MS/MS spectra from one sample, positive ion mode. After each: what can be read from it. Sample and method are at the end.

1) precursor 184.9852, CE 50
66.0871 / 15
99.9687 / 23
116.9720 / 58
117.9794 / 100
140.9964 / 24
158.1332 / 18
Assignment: Likely inorganic or metal-containing ion. It comes off at 411 s.

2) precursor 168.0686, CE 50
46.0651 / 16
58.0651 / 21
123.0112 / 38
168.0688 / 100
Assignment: Precursor loses C2H7N to 123.0112. Fragment formulas: 123.0112 C3H7O3S+, 58.0651 C3H8N+. Tentatively 3-(dimethylamino)propane-1-sulfonic acid, CN(C)CCCS(=O)(=O)O (C5H13NO3S, [M+H]+). It comes off at 409 s.
Possible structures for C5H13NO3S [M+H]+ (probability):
3-(dimethylamino)propane-1-sulfonic acid, CN(C)CCCS(=O)(=O)O (0.69)
not listed (0.31)

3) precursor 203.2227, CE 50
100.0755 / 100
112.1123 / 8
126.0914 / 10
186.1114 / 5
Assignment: Tentative composition C10H27N4+. The spectrum may be mixed. It comes off at 410 s.

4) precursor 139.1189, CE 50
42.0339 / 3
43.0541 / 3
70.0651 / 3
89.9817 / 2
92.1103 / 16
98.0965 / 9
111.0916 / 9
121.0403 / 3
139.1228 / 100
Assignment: Small ions: 43.0541 C3H7+. Formula: undetermined. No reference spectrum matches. The spectrum may be mixed. It comes off at 408 s.

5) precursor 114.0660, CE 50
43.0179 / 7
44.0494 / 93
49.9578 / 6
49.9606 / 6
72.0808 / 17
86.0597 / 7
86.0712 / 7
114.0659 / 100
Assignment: Fragments: 86.0712 C3H8N3+, 44.0494 C2H6N+, 43.0179 C2H3O+. Likely Creatinine, CN1CC(=O)NC1=N (C4H7N3O, [M+H]+). Class: Carboxylic acids and derivatives. It comes off at 411 s.
Possible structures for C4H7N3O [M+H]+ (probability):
Creatinine, CN1CC(=O)NC1=N (0.87)
not listed (0.13)

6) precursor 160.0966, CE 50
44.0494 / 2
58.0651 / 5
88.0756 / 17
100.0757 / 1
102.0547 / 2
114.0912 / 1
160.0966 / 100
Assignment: Peaks explained: 88.0756 C4H10NO+, 58.0651 C3H8N+. Likely Betonicine, C[N+]1(C)CC(O)CC1C(=O)[O-] (C7H13NO3, [M+H]+). It comes off at 408 s.
Possible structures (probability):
Betonicine, C[N+]1(C)CC(O)CC1C(=O)[O-] as [M+H]+ (0.86)
4-methyl-1,4-oxazepane-6-carboxylic acid, CN1CCOCC(C(=O)O)C1 as [M+H]+ (0.05)
4-hydroxy-1,1-dimethyl-3-pyrrolidin-1-iumcarboxylic acid, C[N+]1(C)CC(O)C(C(=O)O)C1 as [M]+ (0.04)
not listed (0.05)

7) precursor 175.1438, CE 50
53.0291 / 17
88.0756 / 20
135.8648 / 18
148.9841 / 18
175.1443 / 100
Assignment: Ion formula C8H19N2O2+; adduct and structure open. It comes off at 412 s.

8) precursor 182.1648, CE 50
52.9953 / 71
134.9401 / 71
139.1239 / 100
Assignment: Tentative composition C10H20N3+. A better scan would help confirm this. The spectrum may be mixed. It comes off at 407 s.

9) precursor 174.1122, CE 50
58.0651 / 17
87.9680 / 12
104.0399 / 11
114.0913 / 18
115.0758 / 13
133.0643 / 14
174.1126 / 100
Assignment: Precursor loses C2H4O2 to 114.0913. Assigned ions: 114.0913 C6H12NO+, 58.0651 C3H8N+. Ion C8H16NO3+, likely [M+H]+ of C8H15NO3; structure open. It comes off at 409 s.
Possible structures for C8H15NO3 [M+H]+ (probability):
6-Acetamidohexanoic acid, CC(=O)NCCCCCC(=O)O (0.21)
not listed (0.79)

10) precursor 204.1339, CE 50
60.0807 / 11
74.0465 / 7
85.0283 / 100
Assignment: Fragments: 85.0283 C4H5O2+, 60.0807 C3H10N+. Tentative composition C8H18N3O3+. The spectrum may be mixed. It comes off at 409 s.
Possible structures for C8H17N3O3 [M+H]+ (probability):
[2-(carbamoylamino)-3-carboxypropyl]-trimethylazanium, C[N+](C)(C)CC(CC(=O)[O-])NC(N)=O (0.26)
not listed (0.74)

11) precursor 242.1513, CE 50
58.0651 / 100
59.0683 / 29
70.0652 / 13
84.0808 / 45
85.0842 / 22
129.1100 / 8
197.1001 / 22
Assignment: Small ions: 84.0808 C5H10N+, 70.0652 C4H8N+, 58.0651 C3H8N+. Formula: undetermined. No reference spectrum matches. The spectrum may be mixed. It comes off at 407 s.

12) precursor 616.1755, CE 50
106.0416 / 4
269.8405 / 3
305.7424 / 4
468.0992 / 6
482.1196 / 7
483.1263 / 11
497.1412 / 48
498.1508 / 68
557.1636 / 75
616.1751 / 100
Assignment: Ranked ion formulas (unconfirmed): C19H40NO17P2+ (score 0.41, explains 90%); C24H36NNaO14P+ (score 0.30, explains 90%). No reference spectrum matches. It comes off at 408 s.

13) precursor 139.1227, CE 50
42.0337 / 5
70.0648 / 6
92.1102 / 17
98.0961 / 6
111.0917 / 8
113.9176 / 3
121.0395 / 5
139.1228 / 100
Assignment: Precursor loses C2H4 to 111.0917. Ion formula C8H15N2+; adduct and structure open. It comes off at 411 s.

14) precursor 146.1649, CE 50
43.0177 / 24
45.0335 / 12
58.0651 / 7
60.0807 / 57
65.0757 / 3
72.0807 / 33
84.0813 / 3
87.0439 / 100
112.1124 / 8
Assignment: Peaks explained: 72.0807 C4H10N+, 60.0807 C3H10N+, 58.0651 C3H8N+. Ion formula C7H20N3+; adduct and structure open. The spectrum may be mixed. It comes off at 412 s.

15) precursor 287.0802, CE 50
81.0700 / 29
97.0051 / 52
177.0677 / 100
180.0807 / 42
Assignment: Fragment formulas: 177.0677 C7H14O3P+, 97.0051 CH6O3P+, 81.0700 C6H9+. Ion C9H21O6P2+, likely [M+H]+ of C9H20O6P2; structure open. It comes off at 407 s.
Possible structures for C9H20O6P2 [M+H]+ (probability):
CCC1(COP(C)(=O)OC)COP(C)(=O)OC1 (0.40)
not listed (0.60)

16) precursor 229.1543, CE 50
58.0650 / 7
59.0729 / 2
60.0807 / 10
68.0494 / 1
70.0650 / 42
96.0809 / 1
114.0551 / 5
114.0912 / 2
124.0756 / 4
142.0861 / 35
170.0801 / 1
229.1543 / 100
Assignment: Fragments: 142.0861 C7H12NO2+, 124.0756 C7H10NO+, 114.0551 C5H8NO2+, 70.0650 C4H8N+, 60.0807 C3H10N+, 58.0650 C3H8N+. Likely Tmap, CC(C(=O)N1CCCC1C(=O)[O-])[N+](C)(C)C (C11H21N2O3, [M]+). Class: Carboxylic acids and derivatives. It comes off at 411 s.
Possible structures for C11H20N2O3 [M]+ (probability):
Tmap, CC(C(=O)N1CCCC1C(=O)[O-])[N+](C)(C)C (0.70)
not listed (0.30)

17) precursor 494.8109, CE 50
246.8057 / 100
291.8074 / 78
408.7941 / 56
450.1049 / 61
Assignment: Likely inorganic or metal-containing ion. It comes off at 410 s.

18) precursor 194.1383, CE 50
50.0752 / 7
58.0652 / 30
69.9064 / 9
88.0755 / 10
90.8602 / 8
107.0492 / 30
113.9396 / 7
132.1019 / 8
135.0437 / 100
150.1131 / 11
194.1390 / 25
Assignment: Ion formula C8H20NO4+; adduct and structure open. A better scan would help confirm this. The spectrum may be mixed. It comes off at 408 s.

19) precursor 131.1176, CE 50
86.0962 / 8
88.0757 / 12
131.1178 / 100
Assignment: Precursor loses CH3NO to 86.0962. Ion C6H15N2O+, likely [M+H]+ of C6H14N2O; structure open. A better scan would help confirm this. It comes off at 407 s.

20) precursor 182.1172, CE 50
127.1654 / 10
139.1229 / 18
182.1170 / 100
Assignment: Tentative composition C10H16NO2+. A better scan would help confirm this. The spectrum may be mixed. It comes off at 410 s.

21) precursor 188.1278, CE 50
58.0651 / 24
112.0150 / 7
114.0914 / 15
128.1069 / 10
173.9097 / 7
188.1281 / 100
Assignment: Precursor loses C2H4O2 to 128.1069. Fragments: 114.0914 C6H12NO+, 58.0651 C3H8N+. Ion C9H18NO3+, likely [M+H]+ of C9H17NO3; structure open. It comes off at 412 s.

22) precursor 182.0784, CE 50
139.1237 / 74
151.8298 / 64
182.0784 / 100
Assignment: Tentative composition C7H13NNaO3+. A better scan would help confirm this. The spectrum may be mixed. It comes off at 409 s.

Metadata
Sample origin: Homo sapiens (uninfected)
Instrument: Thermo Orbitrap Exploris 240
Material: red blood cells
Health: uninfected
Time: 8 h
Treatment: vehicle (DMSO)
Sample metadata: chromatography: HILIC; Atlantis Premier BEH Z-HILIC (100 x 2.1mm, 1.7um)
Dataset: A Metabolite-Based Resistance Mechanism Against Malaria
